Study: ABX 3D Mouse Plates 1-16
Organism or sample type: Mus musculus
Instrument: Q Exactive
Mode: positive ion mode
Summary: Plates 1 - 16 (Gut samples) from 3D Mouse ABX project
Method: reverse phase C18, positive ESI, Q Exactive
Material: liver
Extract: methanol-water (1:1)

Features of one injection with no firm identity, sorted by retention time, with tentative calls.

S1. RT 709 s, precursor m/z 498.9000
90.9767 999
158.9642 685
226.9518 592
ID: Reads as salt cluster ion (C7H3O10F6Na6+).

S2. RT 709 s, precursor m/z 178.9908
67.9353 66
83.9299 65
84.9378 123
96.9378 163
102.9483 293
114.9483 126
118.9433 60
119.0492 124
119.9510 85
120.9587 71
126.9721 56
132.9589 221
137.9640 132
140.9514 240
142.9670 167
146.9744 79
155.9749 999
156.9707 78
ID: Likely inorganic or metal-containing ion.

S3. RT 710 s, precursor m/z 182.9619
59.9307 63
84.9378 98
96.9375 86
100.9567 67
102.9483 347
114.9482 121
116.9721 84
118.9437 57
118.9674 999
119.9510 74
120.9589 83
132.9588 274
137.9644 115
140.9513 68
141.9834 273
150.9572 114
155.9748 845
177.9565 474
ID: Likely inorganic or metal-containing ion.

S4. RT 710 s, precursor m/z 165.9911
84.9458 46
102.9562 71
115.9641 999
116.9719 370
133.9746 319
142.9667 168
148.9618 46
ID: Likely inorganic or metal-containing ion.

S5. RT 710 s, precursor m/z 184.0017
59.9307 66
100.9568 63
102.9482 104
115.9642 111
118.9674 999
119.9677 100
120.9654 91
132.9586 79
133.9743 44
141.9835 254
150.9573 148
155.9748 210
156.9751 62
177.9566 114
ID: Likely inorganic or metal-containing ion.

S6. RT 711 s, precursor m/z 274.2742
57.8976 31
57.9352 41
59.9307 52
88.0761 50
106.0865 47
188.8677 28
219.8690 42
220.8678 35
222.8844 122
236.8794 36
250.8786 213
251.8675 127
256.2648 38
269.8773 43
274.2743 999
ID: Composition C16H36NO2+; not identified further.

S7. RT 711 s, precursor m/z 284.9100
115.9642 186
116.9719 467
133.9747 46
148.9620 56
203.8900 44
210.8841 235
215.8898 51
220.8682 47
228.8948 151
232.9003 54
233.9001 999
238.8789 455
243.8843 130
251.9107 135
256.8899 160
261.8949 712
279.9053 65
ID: Likely inorganic or metal-containing ion.

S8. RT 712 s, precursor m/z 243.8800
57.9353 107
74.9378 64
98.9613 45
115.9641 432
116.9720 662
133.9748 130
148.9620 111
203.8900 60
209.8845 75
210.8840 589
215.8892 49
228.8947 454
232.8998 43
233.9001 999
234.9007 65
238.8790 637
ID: Likely inorganic or metal-containing ion.
